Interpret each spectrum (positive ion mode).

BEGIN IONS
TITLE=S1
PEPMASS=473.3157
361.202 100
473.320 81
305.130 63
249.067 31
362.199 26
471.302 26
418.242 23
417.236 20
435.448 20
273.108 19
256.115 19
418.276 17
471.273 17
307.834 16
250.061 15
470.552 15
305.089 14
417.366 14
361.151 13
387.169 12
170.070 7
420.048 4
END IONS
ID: Composition C29H46O3P+; not identified further. This scan alone may not settle the call. Some main peaks are unassigned, so the spectrum may be mixed. Retention time: 8.5 min.

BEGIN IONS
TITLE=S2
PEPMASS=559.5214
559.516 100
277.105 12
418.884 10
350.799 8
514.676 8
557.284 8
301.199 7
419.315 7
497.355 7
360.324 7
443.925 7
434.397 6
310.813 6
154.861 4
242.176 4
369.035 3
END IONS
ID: Ion formula probably C34H68N2NaO2+. This ion alone may not settle the call. Retention time: 8.5 min.

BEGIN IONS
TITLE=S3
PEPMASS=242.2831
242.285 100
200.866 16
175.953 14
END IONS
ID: Ion formula probably C16H36N+. This scan alone may not settle the call. Retention time: 8.6 min.

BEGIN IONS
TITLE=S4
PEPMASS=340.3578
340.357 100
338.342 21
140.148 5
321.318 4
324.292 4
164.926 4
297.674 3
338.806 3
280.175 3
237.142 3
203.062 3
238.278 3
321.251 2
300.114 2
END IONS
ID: Composition C22H46NO+; not identified further. This scan alone may not settle the call. Retention time: 8.7 min.

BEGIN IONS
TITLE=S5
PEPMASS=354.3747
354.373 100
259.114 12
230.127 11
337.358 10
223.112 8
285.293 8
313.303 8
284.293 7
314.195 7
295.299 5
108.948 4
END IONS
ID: Precursor loses C3H9N to 295.299. Ion formula probably C23H48NO+. This scan alone may not settle the call. Retention time: 8.7 min.

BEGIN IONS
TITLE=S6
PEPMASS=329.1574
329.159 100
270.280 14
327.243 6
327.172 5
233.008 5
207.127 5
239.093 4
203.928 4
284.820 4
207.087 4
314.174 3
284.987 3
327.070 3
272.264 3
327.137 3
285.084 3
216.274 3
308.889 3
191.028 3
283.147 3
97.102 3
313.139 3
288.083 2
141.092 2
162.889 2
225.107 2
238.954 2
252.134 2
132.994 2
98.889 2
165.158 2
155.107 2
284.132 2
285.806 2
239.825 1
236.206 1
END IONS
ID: Small ions: 141.092 C8H13O2+, 97.102 C7H13+. Retention time: 8.8 min.

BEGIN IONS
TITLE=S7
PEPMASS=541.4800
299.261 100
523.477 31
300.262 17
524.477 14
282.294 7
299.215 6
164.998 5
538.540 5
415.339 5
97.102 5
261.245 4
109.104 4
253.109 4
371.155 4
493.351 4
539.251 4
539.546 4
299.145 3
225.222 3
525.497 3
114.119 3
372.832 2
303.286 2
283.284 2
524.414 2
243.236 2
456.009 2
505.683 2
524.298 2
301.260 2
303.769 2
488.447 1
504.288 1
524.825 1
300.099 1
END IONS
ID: Composition C33H65O5+; not identified further. This scan alone may not settle the call. Retention time: 8.8 min.

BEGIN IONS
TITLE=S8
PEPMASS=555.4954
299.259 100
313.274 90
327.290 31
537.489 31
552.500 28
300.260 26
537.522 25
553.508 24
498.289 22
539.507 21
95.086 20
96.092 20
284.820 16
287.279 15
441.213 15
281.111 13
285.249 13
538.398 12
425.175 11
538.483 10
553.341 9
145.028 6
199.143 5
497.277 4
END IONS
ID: Likely formula C34H66O5 ([M+H]+, ion C34H67O5+). Class: Glycerolipids. Confidence 0.76. Retention time: 9.1 min.

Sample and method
Species: Staphylococcus aureus
Instrument: maXis
Study design: Staphylococcus aureus isolates were obtained from patients with atopic dermatitis, from lesional and nonlesional skin sites. Extracts were analysed by LC-MS/MS to profile the metabolites of the isolates.
Preparation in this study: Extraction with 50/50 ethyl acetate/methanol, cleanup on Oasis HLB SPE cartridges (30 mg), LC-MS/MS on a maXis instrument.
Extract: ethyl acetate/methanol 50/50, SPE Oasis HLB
Clinical group: atopic dermatitis
Material: bacterial isolate extract
Project: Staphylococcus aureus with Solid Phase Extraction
Tags: metabolomics, LC-MS
